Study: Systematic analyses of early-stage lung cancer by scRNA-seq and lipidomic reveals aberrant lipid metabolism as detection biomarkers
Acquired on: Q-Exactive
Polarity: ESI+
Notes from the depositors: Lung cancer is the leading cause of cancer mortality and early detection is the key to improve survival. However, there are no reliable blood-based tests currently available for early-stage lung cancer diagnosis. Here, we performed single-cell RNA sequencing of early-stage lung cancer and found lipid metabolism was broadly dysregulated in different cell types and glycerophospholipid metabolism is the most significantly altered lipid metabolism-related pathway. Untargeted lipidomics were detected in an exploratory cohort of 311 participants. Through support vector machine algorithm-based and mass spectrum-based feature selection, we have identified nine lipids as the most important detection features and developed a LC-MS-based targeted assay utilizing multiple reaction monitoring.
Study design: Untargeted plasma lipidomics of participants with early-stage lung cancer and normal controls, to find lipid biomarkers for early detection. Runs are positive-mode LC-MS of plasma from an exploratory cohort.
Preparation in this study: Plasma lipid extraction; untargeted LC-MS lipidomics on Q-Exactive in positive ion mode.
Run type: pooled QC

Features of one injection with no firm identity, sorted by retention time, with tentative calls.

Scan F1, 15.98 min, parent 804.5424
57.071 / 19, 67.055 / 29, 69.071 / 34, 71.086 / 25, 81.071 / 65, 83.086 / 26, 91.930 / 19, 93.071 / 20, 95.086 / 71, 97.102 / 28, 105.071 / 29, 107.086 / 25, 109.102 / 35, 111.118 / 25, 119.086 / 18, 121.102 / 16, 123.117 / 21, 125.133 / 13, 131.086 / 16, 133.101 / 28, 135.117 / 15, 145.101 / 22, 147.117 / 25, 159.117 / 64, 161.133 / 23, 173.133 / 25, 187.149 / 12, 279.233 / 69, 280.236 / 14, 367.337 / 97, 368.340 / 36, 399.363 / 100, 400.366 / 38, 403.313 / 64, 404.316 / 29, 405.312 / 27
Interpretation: By mass alone: 159.117 C12H15+, 95.086 C7H11+, 81.071 C6H9+. No formula scored well. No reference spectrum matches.

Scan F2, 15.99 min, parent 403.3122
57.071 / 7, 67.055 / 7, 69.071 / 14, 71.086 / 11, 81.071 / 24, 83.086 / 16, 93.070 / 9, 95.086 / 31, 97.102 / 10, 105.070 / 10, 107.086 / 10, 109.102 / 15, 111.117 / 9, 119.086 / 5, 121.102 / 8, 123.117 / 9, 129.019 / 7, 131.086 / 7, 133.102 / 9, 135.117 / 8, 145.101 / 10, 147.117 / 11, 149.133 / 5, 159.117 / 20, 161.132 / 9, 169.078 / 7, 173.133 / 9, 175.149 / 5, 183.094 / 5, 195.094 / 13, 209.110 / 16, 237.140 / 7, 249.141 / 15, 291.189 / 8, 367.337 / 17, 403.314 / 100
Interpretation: Precursor loses HCl to 367.337. By mass alone: 95.086 C7H11+, 83.086 C6H11+, 81.071 C6H9+. Tentative formulas, best first: C28H39N2+ (score 0.21, explains 94%). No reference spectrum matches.

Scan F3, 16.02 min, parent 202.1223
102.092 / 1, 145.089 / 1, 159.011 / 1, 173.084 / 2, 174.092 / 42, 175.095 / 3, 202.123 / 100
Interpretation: Precursor loses C2H4 to 174.092. [M+H]+ of C13H15NO; best candidate, uncertain: 6-ethoxy-2,4-dimethylquinoline, CCOc1ccc2nc(C)cc(C)c2c1. Estimated probability 0.66.
Possible structures for C13H15NO [M+H]+ (probability): 6-ethoxy-2,4-dimethylquinoline, CCOc1ccc2nc(C)cc(C)c2c1 66% | not listed 34%

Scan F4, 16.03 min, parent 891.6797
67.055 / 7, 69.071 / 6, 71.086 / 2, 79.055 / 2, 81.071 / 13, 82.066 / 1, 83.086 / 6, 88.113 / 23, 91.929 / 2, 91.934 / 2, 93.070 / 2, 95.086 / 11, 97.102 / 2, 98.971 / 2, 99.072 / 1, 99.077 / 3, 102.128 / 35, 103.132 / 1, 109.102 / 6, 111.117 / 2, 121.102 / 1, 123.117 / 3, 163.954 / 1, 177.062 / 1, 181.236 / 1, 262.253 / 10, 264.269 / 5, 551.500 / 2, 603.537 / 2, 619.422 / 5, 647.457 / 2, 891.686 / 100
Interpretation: Tentative composition C55H96KO6+. Another ion of the same compound would help confirm this.

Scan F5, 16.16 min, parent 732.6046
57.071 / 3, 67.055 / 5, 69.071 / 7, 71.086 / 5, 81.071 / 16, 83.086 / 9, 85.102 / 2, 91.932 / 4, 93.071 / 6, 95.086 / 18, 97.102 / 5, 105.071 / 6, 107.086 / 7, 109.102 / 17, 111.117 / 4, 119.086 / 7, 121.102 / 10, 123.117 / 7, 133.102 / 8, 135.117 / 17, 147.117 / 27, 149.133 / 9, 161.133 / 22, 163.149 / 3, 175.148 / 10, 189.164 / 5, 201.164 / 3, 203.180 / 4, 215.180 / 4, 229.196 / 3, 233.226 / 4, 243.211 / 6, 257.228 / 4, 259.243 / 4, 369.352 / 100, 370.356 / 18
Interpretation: By mass alone: 147.117 C11H15+, 109.102 C8H13+, 95.086 C7H11+. No formula scored well. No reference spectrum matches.

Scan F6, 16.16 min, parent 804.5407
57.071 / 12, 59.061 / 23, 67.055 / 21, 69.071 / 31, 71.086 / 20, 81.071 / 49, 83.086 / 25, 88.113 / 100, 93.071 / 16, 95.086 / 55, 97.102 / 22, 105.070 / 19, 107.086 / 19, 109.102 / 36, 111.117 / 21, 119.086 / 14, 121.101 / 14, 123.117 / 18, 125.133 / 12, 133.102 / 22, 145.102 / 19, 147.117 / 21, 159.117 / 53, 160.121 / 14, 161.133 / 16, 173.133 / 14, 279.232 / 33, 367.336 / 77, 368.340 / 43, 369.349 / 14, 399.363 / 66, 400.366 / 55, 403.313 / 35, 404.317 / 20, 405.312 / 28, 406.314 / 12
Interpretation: By mass alone: 159.117 C12H15+, 95.086 C7H11+, 88.113 C5H14N+. No formula scored well. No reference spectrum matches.

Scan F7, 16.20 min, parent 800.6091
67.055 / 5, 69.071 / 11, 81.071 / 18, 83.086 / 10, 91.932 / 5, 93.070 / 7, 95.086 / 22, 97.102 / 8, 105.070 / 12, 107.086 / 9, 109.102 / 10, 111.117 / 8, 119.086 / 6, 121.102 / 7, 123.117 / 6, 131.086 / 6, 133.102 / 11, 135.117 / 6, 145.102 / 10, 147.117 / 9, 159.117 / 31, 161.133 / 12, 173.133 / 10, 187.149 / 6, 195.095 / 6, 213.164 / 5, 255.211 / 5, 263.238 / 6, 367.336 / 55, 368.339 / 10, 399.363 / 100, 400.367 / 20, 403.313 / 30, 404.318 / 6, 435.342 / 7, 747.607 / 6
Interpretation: By mass alone: 105.070 C8H9+, 95.086 C7H11+, 81.071 C6H9+. No formula scored well. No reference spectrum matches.

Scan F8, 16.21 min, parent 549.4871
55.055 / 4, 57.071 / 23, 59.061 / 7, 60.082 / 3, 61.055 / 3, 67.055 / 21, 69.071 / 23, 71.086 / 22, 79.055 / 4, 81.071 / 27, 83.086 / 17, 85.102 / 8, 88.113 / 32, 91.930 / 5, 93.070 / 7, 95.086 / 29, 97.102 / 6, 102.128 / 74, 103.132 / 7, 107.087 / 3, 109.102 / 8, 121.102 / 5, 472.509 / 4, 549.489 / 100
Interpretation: The ion is C35H65O4+. Likely class: Glycerolipids. A better scan would help confirm this. Estimated probability 0.97.
